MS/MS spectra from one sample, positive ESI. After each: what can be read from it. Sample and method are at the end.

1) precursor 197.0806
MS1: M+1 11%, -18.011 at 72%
55.9345:5; 56.9349:3; 56.9423:2; 77.0385:13 C6H5+; 79.0541:7 C6H7+; 91.0542:4; 95.0491:27 C6H7O+; 105.0335:100 C7H5O+; 105.0444:33; 105.0694:3; 107.0854:5 C8H11+; 123.0440:2; 133.1009:4; 179.0701:3
Interpretation: [M+H]+ of C10H12O4; best candidate, uncertain: 2,3-dihydroxypropyl benzoate, O=C(OCC(O)CO)c1ccccc1. Confidence 0.54. Retention 312 s. Energy setting: 60.
Chance of each structure for C10H12O4 [M+H]+: 2,3-dihydroxypropyl benzoate, O=C(OCC(O)CO)c1ccccc1 0.54; none of these 0.46

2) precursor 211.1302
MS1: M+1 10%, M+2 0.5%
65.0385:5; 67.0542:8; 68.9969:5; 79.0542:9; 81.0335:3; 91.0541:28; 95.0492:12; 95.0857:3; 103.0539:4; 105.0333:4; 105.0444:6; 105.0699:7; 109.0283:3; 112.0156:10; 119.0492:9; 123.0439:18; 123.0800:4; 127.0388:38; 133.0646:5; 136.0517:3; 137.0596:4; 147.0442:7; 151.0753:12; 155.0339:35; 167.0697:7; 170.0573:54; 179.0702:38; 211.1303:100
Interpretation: Ion formula probably C10H20NaO3+. A better scan would help confirm this. Much of the strong signal is not assigned to this ion. Retention 305 s. Energy setting: 60.

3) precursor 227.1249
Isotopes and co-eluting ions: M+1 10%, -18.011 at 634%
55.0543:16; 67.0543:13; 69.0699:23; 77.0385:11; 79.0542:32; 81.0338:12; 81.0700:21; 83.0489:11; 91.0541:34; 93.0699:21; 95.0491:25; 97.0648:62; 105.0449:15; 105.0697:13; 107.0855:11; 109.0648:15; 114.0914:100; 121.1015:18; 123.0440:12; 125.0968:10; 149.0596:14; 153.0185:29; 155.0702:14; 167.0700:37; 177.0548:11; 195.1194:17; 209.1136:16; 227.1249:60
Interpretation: Losses from the precursor: H2O to 209.1136. By mass alone: 167.0700 C9H11O3+, 155.0702 C8H11O3+, 105.0449 C6H5N2+, 69.0699 C5H9+, 55.0543 C4H7+. No formula scored well. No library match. Retention 302 s. Energy setting: 60.

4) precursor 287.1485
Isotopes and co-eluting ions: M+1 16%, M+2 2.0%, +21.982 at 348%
65.0385:3; 77.0385:5 C6H5+; 78.0463:13 C6H6+•; 79.0541:23 C6H7+; 91.0541:18 C7H7+; 94.0413:3; 95.0490:12 C6H7O+; 103.0541:21 C8H7+; 105.0446:12; 105.0698:11 C8H9+; 106.0412:5; 107.0490:72 C7H7O+; 115.0542:8 C9H7+; 120.0571:4; 122.0361:5; 123.0439:17 C7H7O2+; 124.0520:5; 135.0802:15 C9H11O+; 137.0596:3; 147.0437:3; 151.0389:4 C8H7O3+; 154.0624:3; 163.0752:34; 167.0701:100 C9H11O3+; 180.0777:3; 193.0859:4; 195.1015:23 C11H15O3+; 213.1118:7 C11H17O4+
Interpretation: [M+H]+ of C14H22O6; a weak lead is COc1cc(CCCO)cc(OC)c1OC(CO)CO or something close to it. Confidence 0.51. Retention 306 s. Energy setting: 60.
Chance of each structure for C14H22O6 [M+H]+: COc1cc(CCCO)cc(OC)c1OC(CO)CO 0.37; none of these 0.63

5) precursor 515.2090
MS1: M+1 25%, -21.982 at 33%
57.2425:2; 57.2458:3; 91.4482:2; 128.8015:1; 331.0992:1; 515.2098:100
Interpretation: Ion formula probably C22H36NaO12+. A better scan would help confirm this. Retention 330 s. Energy setting: 60.

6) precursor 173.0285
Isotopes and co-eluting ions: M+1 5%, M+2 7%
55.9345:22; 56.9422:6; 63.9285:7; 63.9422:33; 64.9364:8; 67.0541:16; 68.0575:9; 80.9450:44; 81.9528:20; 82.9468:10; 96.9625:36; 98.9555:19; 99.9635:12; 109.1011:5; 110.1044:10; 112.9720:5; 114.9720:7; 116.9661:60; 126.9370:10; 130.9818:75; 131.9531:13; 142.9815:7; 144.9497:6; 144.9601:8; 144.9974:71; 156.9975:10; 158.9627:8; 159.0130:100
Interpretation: Likely inorganic or metal-containing ion. Confidence 0.80. Retention 304 s. Energy setting: 60.

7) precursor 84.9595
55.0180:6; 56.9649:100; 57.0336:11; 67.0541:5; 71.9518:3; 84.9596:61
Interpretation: Likely inorganic or metal-containing ion. Confidence 0.80. Retention 351 s. Energy setting: 60.

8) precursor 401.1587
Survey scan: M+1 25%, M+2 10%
79.0541:21 C6H7+; 107.0490:23 C7H7O+; 115.0541:19 C9H7+; 128.0620:23 C10H8+•; 152.0618:53 C12H8+•; 156.0568:22 C11H8O+•; 165.0696:25 C13H9+; 167.0702:56 C9H11O3+; 180.0569:20 C13H8O+•; 189.0697:15 C15H9+; 193.0649:17 C14H9O+; 208.0517:84 C14H8O2+•; 211.0389:15 C13H7O3+; 217.0854:21 C13H13O3+; 219.0803:19 C16H11O+; 221.0594:21 C15H9O2+; 236.0471:19 C15H8O3+•; 247.0761:20; 254.0570:24 C15H10O4+•; 267.0645:14 C16H11O4+; 269.0808:40 C16H13O4+; 282.0897:21; 315.0861:73 C17H15O6+; 330.1095:100 C18H18O6+•; 331.1135:14; 343.1173:22 C19H19O6+; 351.1226:13 C21H19O5+; 383.1485:16 C22H23O6+
Interpretation: [M+H-H2O]+ of C22H26O8; probably syringaresinol, COc1cc(C2OCC3C(c4cc(OC)c(O)c(OC)c4)OCC23)cc(OC)c1O or a near isomer. Confidence 0.72. Retention 310 s. Energy setting: 60.
Chance of each structure: syringaresinol, COc1cc(C2OCC3C(c4cc(OC)c(O)c(OC)c4)OCC23)cc(OC)c1O as [M+H-H2O]+ 0.29; COc1cc(-c2oc(-c3cc(OC)c(O)c(OC)c3)c(C)c2C)cc(OC)c1O as [M+H]+ 0.04; none of these 0.67

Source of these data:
Species: Quercus ilex
Acquired on: Thermo Q Exactive Orbitrap
Study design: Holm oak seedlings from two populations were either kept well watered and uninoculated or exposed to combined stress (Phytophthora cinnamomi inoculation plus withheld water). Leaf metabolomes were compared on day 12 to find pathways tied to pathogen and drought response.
Method: positive mode
Material: leaf
Time: day 12
Treatment: control (watered, not inoculated)
Sample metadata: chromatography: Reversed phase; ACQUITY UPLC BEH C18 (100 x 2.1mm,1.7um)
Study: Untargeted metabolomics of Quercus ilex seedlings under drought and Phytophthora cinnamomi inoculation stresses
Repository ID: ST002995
